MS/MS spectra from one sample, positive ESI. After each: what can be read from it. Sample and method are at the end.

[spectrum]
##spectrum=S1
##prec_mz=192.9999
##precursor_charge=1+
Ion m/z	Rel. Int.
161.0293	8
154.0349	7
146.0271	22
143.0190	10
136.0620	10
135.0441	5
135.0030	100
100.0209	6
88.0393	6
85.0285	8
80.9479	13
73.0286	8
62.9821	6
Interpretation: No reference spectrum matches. No formula scored well. By mass alone: 88.0393 C3H6NO2+, 85.0285 C4H5O2+, 73.0286 C3H5O2+. RT 0.4 min.

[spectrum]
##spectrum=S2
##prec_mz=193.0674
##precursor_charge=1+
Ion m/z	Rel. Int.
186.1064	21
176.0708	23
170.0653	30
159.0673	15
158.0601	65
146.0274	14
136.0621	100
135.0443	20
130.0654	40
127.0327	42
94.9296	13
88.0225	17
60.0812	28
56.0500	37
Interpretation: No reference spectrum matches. No formula scored well. By mass alone: 130.0654 C9H8N+. Possible markers: 130.0654 (indole methylene). RT 0.4 min.

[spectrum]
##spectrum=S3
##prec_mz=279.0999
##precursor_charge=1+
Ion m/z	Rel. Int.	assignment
221.0185	100
174.9690	24
173.1286	28	C8H17N2O2+
150.0584	89	C5H12NO2S+
136.0761	19	C8H10NO+
133.0320	52	C5H9O2S+
132.0659	20	C5H10NO3+
130.0500	30	C5H8NO3+
120.0809	65	C8H10N+
104.1070	73	C5H14NO+
104.0528	63	C4H10NS+
98.9190	47
86.0965	30	C5H12N+
84.0445	48	C4H6NO+
Interpretation: Composition C10H19N2O5S+; not identified further. Likely class: Carboxylic acids and derivatives. RT 0.6 min.

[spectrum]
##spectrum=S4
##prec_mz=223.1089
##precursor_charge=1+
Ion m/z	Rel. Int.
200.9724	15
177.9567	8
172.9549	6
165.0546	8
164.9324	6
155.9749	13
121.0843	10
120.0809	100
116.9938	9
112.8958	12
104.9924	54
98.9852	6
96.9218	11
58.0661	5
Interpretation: Tentative composition C11H15N2O3+. Much of the strong signal is not assigned to this ion. RT 0.7 min.

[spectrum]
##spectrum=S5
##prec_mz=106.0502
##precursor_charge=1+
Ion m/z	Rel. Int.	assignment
97.0076	23
95.0499	4
88.0394	17	C3H6NO2+ (loss of H2O)
79.0543	42
64.9281	7
60.0448	100	C2H6NO+ (loss of CH2O2)
56.9657	11
Interpretation: Tentative composition C3H8NO3+. This spectrum alone may not be enough to confirm it. RT 0.9 min.
Chance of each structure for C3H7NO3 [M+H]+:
46% SERINE, NC(CO)C(=O)O
54% none of these

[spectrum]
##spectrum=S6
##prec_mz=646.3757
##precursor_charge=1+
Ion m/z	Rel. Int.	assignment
339.2072	10	C21H27N2O2+
258.1482	21	C16H20NO2+
201.1264	26
199.1469	18
191.1057	21
171.1519	27
171.1154	23
159.0781	10
143.1196	11
129.1039	20
84.0451	10	C4H6NO+
74.0608	11	C3H8NO+
72.0810	100	C4H10N+
70.0660	21	C4H8N+
Interpretation: C28H52N7O10+; most likely C28H51N7O10 as [M+H]+. No structure assigned. RT 1.6 min.
Chance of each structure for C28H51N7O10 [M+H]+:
39% CC(NC(=O)C(NC(=O)C(NC(=O)CNC(=O)C(NC(=O)C(NC(=O)C(N)C(C)C)C(C)C)C(C)O)C(C)C)C(C)O)C(=O)O
4% CCC(C)C(NC(=O)CN)C(=O)NC(CO)C(=O)NC(C)C(=O)NC(C(=O)NC(CC(C)C)C(=O)NC(CO)C(=O)O)C(C)C
57% none of these

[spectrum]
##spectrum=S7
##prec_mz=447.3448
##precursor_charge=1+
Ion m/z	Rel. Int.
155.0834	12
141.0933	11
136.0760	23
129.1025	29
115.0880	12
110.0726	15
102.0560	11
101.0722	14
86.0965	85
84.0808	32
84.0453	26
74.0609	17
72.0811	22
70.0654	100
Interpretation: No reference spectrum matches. No formula scored well. By mass alone: 102.0560 C4H8NO2+, 86.0965 C5H12N+, 84.0808 C5H10N+, 84.0453 C4H6NO+, 74.0609 C3H8NO+, 72.0811 C4H10N+, 70.0654 C4H8N+. Possible markers: 86.0965 (leucine or isoleucine immonium), 84.0808 (lysine or pipecolate immonium), 84.0453 (glutamate or glutamine fragment). RT 1.7 min.

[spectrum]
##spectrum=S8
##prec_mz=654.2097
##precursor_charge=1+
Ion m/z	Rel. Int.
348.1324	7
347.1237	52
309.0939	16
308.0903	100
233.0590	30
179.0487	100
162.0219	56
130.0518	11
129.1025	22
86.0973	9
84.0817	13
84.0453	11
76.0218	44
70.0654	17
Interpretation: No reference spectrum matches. No formula scored well. By mass alone: 86.0973 C5H12N+, 84.0817 C5H10N+, 84.0453 C4H6NO+, 70.0654 C4H8N+. Possible markers: 70.0654 (proline immonium). RT 1.7 min.

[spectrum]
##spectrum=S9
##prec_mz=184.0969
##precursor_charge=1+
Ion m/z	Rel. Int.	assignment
162.0074	7
117.9812	4
113.9637	5
110.0695	7
109.0649	100	C7H9O+ (loss of C2H5NO2)
84.9598	14
83.0856	14	C6H11+
81.0700	15	C6H9+
Interpretation: Tentative composition C9H14NO3+. This spectrum alone may not be enough to confirm it. RT 1.8 min.

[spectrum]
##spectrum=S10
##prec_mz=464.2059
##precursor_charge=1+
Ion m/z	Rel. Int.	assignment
308.0901	47	C10H18N3O6S+
233.0587	23
179.0485	100
177.0331	19
162.0219	72	C5H8NO3S+
144.0115	13	C5H6NO2S+
139.1138	98
130.0500	15	C5H8NO3+
116.0179	10
86.0966	19	C5H12N+
84.0454	11	C4H6NO+
76.0225	55	C2H6NS+
72.0810	17	C4H10N+
70.0660	19	C4H8N+
Interpretation: Likely 4-hydroxynonenal glutathione, CCCCCC(O)C(CC=O)SCC(NC(=O)CCC(N)C(=O)O)C(=O)NCC(=O)O or a close isomer (C19H33N3O8S, [M+H]+). Likely class: Carboxylic acids and derivatives. RT 1.9 min.
Chance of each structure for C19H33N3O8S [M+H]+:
30% GSHNA, CCCCCC1OC(O)CC1SCC(NC(=O)CCC(N)C(=O)O)C(=O)NCC(=O)O
29% 4-hydroxynonenal glutathione, CCCCCC(O)C(CC=O)SCC(NC(=O)CCC(N)C(=O)O)C(=O)NCC(=O)O
41% none of these

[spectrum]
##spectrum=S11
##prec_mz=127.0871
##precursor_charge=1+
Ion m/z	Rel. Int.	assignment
112.0950	7
111.0918	100
87.0918	6
86.0602	9	C4H8NO+ (loss of C2H3N)
85.0761	24	C4H9N2+ (loss of C2H2O)
84.0809	16	C5H10N+ (loss of HNCO)
84.0446	6	C4H6NO+ (loss of C2H5N)
83.0605	14	C4H7N2+ (loss of C2H4O)
82.0653	5	C5H8N+ (loss of CH3NO)
72.0811	18	C4H10N+ (loss of C2HNO)
70.0654	36	C4H8N+ (loss of C2H3NO)
68.0498	5	C4H6N+ (loss of C2H5NO)
59.0608	7	C2H7N2+ (loss of C4H4O)
58.0656	7	C3H8N+ (loss of C3H3NO)
Interpretation: Composition C6H11N2O+; not identified further. RT 3.0 min.

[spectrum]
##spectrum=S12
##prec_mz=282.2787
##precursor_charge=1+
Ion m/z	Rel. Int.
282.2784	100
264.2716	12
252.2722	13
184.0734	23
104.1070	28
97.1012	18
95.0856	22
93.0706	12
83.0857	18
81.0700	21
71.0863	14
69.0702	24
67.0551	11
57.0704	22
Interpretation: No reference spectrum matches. No formula scored well. By mass alone: 104.1070 C5H14NO+, 97.1012 C7H13+, 95.0856 C7H11+, 83.0857 C6H11+, 81.0700 C6H9+, 71.0863 C5H11+, 69.0702 C5H9+, 67.0551 C5H7+, 57.0704 C4H9+. Possible markers: 104.1070 (choline). RT 3.3 min.

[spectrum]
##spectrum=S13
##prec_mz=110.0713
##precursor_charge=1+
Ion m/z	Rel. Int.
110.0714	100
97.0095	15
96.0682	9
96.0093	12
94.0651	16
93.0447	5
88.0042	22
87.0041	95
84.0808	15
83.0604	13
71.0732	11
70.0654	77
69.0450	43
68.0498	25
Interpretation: Tentative composition C5H8N3+. May be an in-source fragment. RT 3.4 min.

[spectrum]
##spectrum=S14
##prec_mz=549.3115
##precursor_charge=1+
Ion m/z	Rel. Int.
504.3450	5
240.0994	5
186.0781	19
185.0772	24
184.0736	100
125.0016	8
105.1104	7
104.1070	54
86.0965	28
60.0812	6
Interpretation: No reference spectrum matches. No formula scored well. By mass alone: 104.1070 C5H14NO+, 86.0965 C5H12N+, 60.0812 C3H10N+. Possible markers: 104.1070 (choline). RT 3.7 min.

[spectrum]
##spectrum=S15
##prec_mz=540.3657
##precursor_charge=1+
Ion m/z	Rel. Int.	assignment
540.3666	7	C26H55NO8P+ precursor
184.0735	37	C5H15NO4P+
125.0000	4	C2H6O4P+
105.1103	5
104.1070	100	C5H14NO+
86.0965	17	C5H12N+
Interpretation: C26H55NO8P+; most likely C26H54NO8P as [M+H]+. No structure assigned. Likely class: Glycerophospholipids. RT 3.8 min.

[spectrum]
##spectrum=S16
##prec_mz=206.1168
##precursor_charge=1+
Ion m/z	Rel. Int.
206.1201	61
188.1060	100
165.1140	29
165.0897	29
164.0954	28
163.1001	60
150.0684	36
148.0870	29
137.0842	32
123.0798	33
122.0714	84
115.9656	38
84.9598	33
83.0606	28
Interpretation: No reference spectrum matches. No formula scored well. Precursor loses H2O to 188.1060. By mass alone: 83.0606 C4H7N2+. RT 4.1 min.

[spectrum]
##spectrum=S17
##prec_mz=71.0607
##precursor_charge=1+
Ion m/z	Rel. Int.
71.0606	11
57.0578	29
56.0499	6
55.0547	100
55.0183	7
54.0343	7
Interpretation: C3H7N2+; most likely C3H6N2 as [M+H]+. No structure assigned. Much of the strong signal is not assigned to this ion. RT 4.1 min.

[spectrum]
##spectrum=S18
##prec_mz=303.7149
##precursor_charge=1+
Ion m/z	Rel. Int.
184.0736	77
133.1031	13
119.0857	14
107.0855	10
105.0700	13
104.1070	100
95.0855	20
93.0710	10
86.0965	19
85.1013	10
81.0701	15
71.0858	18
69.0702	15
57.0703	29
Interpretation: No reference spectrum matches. No formula scored well. By mass alone: 95.0855 C7H11+, 93.0710 C7H9+, 86.0965 C5H12N+, 85.1013 C6H13+, 81.0701 C6H9+, 71.0858 C5H11+, 69.0702 C5H9+, 57.0703 C4H9+. RT 4.3 min.

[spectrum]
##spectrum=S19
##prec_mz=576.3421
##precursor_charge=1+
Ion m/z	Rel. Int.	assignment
517.2803	8
184.0736	49
105.1117	5
104.1070	100	C5H14NO+
86.0965	21	C5H12N+
Interpretation: [M+K]+ of C27H56NO7P; a weak lead is CCCCCCCCCCCCCCCCCC(=O)OCC(O)COP(=O)([O-])OCCC[N+](C)(C)C or something close to it. Likely class: Glycerophospholipids. Another ion of the same compound would help confirm this. RT 4.5 min.

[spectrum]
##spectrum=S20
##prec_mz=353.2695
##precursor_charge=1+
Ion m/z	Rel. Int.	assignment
353.2663	100	C21H37O4+ precursor
308.8992	74
261.2252	84
243.2140	59
173.1349	21
135.1185	38
123.1178	19	C9H15+
121.1014	63	C9H13+
109.1021	20	C8H13+
107.0867	37	C8H11+
95.0864	37	C7H11+
93.0707	36	C7H9+
81.0700	69	C6H9+
79.0548	21	C6H7+
Interpretation: Composition C21H37O4+; not identified further. RT 4.6 min.

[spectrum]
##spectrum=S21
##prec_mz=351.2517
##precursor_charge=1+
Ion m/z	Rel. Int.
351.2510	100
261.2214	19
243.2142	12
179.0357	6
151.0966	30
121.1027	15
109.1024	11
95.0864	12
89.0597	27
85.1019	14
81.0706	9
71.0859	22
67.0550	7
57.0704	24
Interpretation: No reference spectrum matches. No formula scored well. By mass alone: 95.0864 C7H11+, 89.0597 C4H9O2+, 85.1019 C6H13+, 81.0706 C6H9+, 71.0859 C5H11+, 67.0550 C5H7+, 57.0704 C4H9+. Possible markers: 89.0597 (polyethylene glycol unit). RT 4.6 min.

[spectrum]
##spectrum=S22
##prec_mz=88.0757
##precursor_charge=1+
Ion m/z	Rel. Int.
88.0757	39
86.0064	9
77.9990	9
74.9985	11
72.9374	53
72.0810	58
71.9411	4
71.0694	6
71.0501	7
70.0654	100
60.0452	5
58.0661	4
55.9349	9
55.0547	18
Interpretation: C4H10NO+; most likely C4H9NO as [M+H]+. No structure assigned. RT 4.7 min.

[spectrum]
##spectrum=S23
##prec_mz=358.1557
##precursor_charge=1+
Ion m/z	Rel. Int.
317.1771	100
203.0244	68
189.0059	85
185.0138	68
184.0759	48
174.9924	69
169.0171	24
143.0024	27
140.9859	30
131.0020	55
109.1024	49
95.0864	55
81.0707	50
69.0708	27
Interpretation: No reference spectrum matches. No formula scored well. By mass alone: 95.0864 C7H11+, 81.0707 C6H9+, 69.0708 C5H9+. RT 4.8 min.

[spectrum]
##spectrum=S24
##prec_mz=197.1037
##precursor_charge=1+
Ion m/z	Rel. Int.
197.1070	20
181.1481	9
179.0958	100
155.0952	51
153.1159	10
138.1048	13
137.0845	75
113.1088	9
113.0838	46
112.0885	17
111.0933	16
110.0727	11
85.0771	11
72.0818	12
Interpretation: C8H13N4O2+; most likely C8H12N4O2 as [M+H]+. No structure assigned. RT 5.1 min.

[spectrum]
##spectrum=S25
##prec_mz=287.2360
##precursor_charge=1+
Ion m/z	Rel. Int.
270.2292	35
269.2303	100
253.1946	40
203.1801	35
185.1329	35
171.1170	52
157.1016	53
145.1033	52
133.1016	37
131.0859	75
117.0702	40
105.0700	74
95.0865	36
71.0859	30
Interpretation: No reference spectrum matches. No formula scored well. By mass alone: 171.1170 C13H15+, 157.1016 C12H13+, 133.1016 C10H13+, 131.0859 C10H11+, 117.0702 C9H9+, 105.0700 C8H9+, 95.0865 C7H11+, 71.0859 C5H11+. RT 5.2 min.

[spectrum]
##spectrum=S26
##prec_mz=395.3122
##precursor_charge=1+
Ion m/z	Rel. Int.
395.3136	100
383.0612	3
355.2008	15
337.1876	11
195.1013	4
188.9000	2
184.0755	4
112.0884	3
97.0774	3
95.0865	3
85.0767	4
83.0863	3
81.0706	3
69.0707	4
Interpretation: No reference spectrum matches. No formula scored well. By mass alone: 95.0865 C7H11+, 85.0767 C4H9N2+, 83.0863 C6H11+, 81.0706 C6H9+, 69.0707 C5H9+. RT 5.7 min.

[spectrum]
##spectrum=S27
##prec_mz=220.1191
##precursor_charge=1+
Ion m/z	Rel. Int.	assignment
220.1224	28
179.0930	100	C8H11N4O+ (loss of C2H3N)
178.1091	67	C8H12N5+ (loss of C2H2O)
177.1139	18
161.0824	22	C8H9N4+ (loss of C2H5NO)
138.1028	27	C7H12N3+ (loss of C3H2N2O)
137.0824	52	C6H9N4+ (loss of C4H5NO)
136.0889	26
112.0871	37	C5H10N3+
111.0920	24	C6H11N2+
110.0714	22	C5H8N3+
109.0761	16	C6H9N2+
95.0606	14	C5H7N2+
70.0655	16	C4H8N+
Interpretation: Tentative composition C10H14N5O+. RT 5.9 min.

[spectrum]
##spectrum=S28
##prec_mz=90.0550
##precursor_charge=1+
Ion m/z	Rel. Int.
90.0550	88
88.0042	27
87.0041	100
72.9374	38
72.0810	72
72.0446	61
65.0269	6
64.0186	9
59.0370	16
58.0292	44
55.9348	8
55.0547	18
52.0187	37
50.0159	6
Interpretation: C3H8NO2+; most likely C3H7NO2 as [M+H]+. No structure assigned. RT 6.2 min.

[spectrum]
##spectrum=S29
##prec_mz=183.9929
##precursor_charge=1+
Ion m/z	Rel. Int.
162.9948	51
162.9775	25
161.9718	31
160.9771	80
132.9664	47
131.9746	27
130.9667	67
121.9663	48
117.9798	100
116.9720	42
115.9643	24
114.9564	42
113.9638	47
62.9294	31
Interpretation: Likely inorganic or metal-containing ion. RT 6.6 min.

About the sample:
Source: Mus musculus
Instrument: Q-Exactive
Preparation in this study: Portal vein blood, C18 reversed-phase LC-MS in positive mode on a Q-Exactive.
This injection: method: C18 reversed-phase, positive mode, Q-Exactive; medium: high-fat diet; material: portal vein blood; genotype: LDLR knockout
Study: Mouse Blood Metabolites
Keywords: Mouse, Blood
